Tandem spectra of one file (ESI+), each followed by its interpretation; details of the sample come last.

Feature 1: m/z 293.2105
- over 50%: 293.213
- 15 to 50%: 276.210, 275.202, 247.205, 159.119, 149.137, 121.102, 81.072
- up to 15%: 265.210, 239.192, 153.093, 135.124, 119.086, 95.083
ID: Composition C18H29O3+; not identified further. Retention 4.3 min.

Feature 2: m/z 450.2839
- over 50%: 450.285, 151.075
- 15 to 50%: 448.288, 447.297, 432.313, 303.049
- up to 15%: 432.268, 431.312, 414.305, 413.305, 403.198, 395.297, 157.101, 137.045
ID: Best ion formula, uncertain: C25H40NO6+. Retention 4.4 min.

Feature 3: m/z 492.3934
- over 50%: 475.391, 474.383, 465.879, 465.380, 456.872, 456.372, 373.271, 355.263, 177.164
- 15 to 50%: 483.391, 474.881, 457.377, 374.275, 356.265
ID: Mass differences fit H2O to 474.383, 2 H2O to 456.372. Retention 4.4 min.

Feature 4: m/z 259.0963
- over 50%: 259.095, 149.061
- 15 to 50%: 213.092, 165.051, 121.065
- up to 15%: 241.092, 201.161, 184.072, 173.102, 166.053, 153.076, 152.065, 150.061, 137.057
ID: C15H15O4+; most likely C15H14O4 as [M+H]+. No structure assigned. Retention 4.4 min.

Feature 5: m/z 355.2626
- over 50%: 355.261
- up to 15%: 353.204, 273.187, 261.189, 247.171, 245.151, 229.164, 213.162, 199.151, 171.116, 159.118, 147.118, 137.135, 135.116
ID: Composition C24H35O2+; not identified further. Retention 4.4 min.

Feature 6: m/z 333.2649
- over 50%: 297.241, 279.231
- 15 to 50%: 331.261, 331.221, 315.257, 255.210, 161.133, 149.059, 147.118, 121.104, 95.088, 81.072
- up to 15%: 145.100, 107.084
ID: Composition C18H37O5+; not identified further. This scan alone may not settle the call. Retention 4.5 min.

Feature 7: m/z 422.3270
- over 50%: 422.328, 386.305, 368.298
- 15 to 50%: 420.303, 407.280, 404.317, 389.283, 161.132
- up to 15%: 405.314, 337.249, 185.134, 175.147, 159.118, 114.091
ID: Composition C25H44NO4+; not identified further. Retention 4.5 min.

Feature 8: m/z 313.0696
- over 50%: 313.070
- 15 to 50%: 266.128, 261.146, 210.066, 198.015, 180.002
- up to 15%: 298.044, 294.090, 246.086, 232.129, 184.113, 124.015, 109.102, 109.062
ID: Best ion formula, uncertain: C17H13O6+. This scan alone may not settle the call. Retention 4.6 min.

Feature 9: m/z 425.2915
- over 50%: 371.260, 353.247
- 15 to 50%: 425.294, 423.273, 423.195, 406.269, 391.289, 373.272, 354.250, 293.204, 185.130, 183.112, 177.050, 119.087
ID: Best ion formula, uncertain: C24H41O6+. Retention 4.6 min.

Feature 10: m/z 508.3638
- over 50%: 508.365 [precursor], 472.340 [C29H46NO4+ loss of 2 H2O], 100.077 [C5H10NO+]
- 15 to 50%: 506.344, 490.350 [C29H48NO5+ loss of H2O], 355.264, 118.085 [C5H12NO2+]
- up to 15%: 491.351, 473.328 [C29H45O5+ loss of H2O + NH3], 454.327, 373.270, 319.239, 255.174 [C18H23O+], 101.061 [C5H9O2+]
ID: C29H50NO6+; most likely C29H49NO6 as [M+H]+. No structure assigned. Class: Steroids and steroid derivatives. Retention 4.6 min.
Ranked candidates for C29H49NO6 [M+H]+: CC(CCC(=O)NCCCCC(=O)O)C1CCC2C3C(O)C(O)C4CC(O)CCC4(C)C3CCC12C (in silico) 0.11 | CC(C)OC(=O)CNC(=O)CCC(C)C1CCC2C3C(O)CC4CC(O)CCC4(C)C3CC(O)C12C 0.10 | none of these 0.79

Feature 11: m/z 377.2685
- over 50%: 341.249 [C23H33O2+ loss of 2 H2O]
- 15 to 50%: 360.256, 359.256 [C23H35O3+ loss of H2O], 342.249, 323.237 [C23H31O+ loss of 3 H2O], 173.135, 159.116 [C12H15+]
- up to 15%: 377.272 [precursor], 361.290, 213.164 [C16H21+ loss of C7H16O4], 195.139 [C12H19O2+ loss of C11H18O2], 147.114, 135.119, 93.071 [C7H9+]
ID: C23H37O4+; most likely C23H36O4 as [M+H]+. No structure assigned. Retention 4.6 min.

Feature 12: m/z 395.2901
- over 50%: 395.289 [precursor], 377.280 [C22H37N2O3+ loss of H2O]
- up to 15%: 378.279, 360.260, 359.271 [C22H35N2O2+ loss of 2 H2O], 330.246, 273.181 [C13H25N2O4+ loss of C9H14], 245.184 [C12H25N2O3+ loss of C10H14O], 227.179, 175.110 [C12H15O+], 145.104, 129.070 [C10H9+], 88.076 [C4H10NO+], 87.091 [C4H11N2+]
ID: C22H39N2O4+; most likely C22H38N2O4 as [M+H]+. No structure assigned. This scan alone may not settle the call. Retention 4.7 min.

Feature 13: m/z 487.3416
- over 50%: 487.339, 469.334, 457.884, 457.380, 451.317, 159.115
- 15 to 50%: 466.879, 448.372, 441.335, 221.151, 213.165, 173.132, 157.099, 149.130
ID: Composition C30H47O5+; not identified further. Retention 4.7 min.

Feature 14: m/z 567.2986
- over 50%: 567.300 [precursor], 487.347, 469.328 [C30H45O4+ loss of H2O4S]
- 15 to 50%: 565.343, 564.315, 488.346, 485.321, 470.336, 451.323 [C27H47O3S+ loss of C3O5], 441.337 [C29H45O3+ loss of CH2O5S], 189.163 [C14H21+], 175.149 [C13H19+], 159.115, 135.114
ID: Best ion formula, uncertain: C30H47O8S+. This scan alone may not settle the call. Retention 4.7 min.

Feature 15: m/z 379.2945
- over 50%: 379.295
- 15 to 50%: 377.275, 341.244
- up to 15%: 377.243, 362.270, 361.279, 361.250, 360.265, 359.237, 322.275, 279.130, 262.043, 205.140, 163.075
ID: Best ion formula, uncertain: C22H39N2O3+. This scan alone may not settle the call. Retention 4.7 min.

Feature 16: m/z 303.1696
- over 50%: 303.172 [precursor], 243.149 [C15H19N2O+ loss of C2H4O2]
- up to 15%: 264.125, 244.151, 229.141, 224.125, 215.119 [C13H15N2O+ loss of C4H8O2], 213.108, 199.075 [C13H11O2+ loss of C4H12N2O], 184.185, 180.137 [C11H18NO+ loss of C6H5NO2], 180.100, 148.078, 120.084
ID: C17H23N2O3+; most likely C17H22N2O3 as [M+H]+. No structure assigned. Retention 4.7 min.

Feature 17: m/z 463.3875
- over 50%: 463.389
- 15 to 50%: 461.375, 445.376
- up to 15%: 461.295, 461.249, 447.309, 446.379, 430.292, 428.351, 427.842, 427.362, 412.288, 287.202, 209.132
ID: Composition C28H51N2O3+; not identified further. This scan alone may not settle the call. Retention 4.7 min.

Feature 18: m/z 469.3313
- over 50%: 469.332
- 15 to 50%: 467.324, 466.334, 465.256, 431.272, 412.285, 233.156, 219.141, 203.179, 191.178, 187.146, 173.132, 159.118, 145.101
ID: Best ion formula, uncertain: C30H45O4+. Retention 4.7 min.

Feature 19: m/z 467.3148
- over 50%: 467.315 [precursor]
- 15 to 50%: 421.312 [C29H41O2+ loss of CH2O2]
- up to 15%: 465.335, 447.315, 430.298, 429.304, 255.213 [C19H27+], 215.182, 187.149 [C14H19+], 173.133 [C13H17+], 159.116 [C12H15+], 149.133 [C11H17+], 147.117 [C11H15+], 145.102 [C11H13+]
ID: Best ion formula, uncertain: C30H43O4+. Retention 4.7 min.

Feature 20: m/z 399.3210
- over 50%: 381.312 [C22H41N2O3+ loss of H2O]
- 15 to 50%: 399.322 [precursor], 397.307, 363.302 [C22H39N2O2+ loss of 2 H2O], 151.148 [C11H19+]
- up to 15%: 397.271, 383.342, 382.318, 364.293, 334.279, 316.253, 147.115, 133.104, 97.102 [C7H13+]
ID: C22H43N2O4+; most likely C22H42N2O4 as [M+H]+. No structure assigned. This scan alone may not settle the call. Retention 4.8 min.

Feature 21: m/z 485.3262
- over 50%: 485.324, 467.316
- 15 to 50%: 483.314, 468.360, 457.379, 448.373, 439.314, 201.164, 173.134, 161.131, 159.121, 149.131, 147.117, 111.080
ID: Composition C30H45O5+; not identified further. Retention 4.8 min.

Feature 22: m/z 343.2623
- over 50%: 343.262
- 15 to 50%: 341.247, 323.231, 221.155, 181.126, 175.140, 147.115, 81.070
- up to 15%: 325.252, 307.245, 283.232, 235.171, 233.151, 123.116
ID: Best ion formula, uncertain: C23H35O2+. Retention 4.8 min.

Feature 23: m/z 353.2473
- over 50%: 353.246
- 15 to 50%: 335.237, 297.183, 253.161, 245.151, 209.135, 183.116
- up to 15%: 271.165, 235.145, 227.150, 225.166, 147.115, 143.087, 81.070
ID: Best ion formula, uncertain: C24H33O2+. Possibly formed in the source. Retention 4.9 min.

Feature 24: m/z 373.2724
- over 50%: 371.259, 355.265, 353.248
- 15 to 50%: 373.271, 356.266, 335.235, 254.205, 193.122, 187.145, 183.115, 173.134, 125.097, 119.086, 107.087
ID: Best ion formula, uncertain: C24H37O3+. Retention 4.9 min.

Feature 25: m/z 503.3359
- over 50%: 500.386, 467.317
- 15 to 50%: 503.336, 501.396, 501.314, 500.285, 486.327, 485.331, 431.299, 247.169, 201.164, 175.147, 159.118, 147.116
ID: Best ion formula, uncertain: C30H47O6+. Retention 4.9 min.

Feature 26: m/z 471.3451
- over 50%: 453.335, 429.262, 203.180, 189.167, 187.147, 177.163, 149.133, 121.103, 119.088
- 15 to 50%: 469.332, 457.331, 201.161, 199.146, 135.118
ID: Mass differences fit H2O to 453.335. Low-mass fragments fit 149.133 C11H17+, 135.118 C10H15+. Retention 4.9 min.

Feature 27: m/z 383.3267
- over 50%: 365.318 [C22H41N2O2+ loss of H2O], 232.119
- 15 to 50%: 383.327 [precursor], 381.311, 366.320, 348.290 [C22H38NO2+ loss of H2O + NH3]
- up to 15%: 381.260, 363.268, 349.294, 323.185, 243.192, 233.126, 161.135, 135.118
ID: Best ion formula, uncertain: C22H43N2O3+. Retention 4.9 min.

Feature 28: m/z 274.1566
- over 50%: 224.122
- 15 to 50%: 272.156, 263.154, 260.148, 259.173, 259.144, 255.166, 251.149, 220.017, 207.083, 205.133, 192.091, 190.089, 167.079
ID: No confident match or formula. Retention 4.9 min.

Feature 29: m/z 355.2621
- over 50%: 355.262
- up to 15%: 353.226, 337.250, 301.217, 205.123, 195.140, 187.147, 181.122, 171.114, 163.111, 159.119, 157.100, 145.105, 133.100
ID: Best ion formula, uncertain: C24H35O2+. Retention 5.0 min.

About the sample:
Species: Mus musculus
Instrument: maXis
Study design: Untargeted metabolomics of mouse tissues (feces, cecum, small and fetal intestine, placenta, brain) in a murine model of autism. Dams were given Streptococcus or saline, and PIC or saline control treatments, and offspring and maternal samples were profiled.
Treatment: Streptococcus with PIC
Material: cecum
Project: CalTech murine model autism study
MassIVE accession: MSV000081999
